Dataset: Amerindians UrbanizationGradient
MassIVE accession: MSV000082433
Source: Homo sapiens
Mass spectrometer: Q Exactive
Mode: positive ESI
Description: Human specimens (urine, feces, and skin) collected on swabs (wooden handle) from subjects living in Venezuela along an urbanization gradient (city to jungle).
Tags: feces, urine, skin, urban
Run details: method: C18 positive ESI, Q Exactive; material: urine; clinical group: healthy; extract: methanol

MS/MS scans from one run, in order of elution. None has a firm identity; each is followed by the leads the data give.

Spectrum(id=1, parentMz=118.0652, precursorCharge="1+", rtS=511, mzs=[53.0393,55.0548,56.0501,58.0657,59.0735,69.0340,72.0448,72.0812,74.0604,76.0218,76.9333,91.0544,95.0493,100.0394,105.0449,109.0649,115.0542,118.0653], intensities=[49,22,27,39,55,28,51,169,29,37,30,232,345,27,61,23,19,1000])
Ion formula C8H8N+; adduct and structure open.

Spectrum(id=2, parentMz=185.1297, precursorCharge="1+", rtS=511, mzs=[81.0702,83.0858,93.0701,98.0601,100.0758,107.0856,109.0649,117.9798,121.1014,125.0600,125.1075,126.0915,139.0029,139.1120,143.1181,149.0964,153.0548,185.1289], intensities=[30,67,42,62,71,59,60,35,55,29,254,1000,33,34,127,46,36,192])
Tentatively N-[3-(2-oxopyrrolidin-1-yl)propyl]acetamide, CC(=O)NCCCN1CCCC1=O or a related isomer (C9H16N2O2, [M+H]+). Estimated probability 0.52.
Chance of each structure for C9H16N2O2 [M+H]+: N-[3-(2-oxopyrrolidin-1-yl)propyl]acetamide, CC(=O)NCCCN1CCCC1=O 43%; not listed 57%
Fragment ions: m/z 83.0858 C6H11+; m/z 93.0701 C7H9+; m/z 98.0601 C5H8NO+; m/z 100.0758 C5H10NO+; m/z 107.0856 C8H11+; m/z 109.0649 C7H9O+; m/z 125.1075 C7H13N2+; m/z 126.0915 C7H12NO+; m/z 143.1181 C7H15N2O+; m/z 185.1289 C9H17N2O2+ (precursor)

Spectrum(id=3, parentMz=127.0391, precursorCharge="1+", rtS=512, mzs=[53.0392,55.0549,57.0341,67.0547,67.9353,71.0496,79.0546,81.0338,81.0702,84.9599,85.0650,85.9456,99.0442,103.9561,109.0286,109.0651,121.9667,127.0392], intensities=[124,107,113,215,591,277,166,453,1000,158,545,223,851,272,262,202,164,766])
Ion formula C6H7O3+; adduct and structure open.
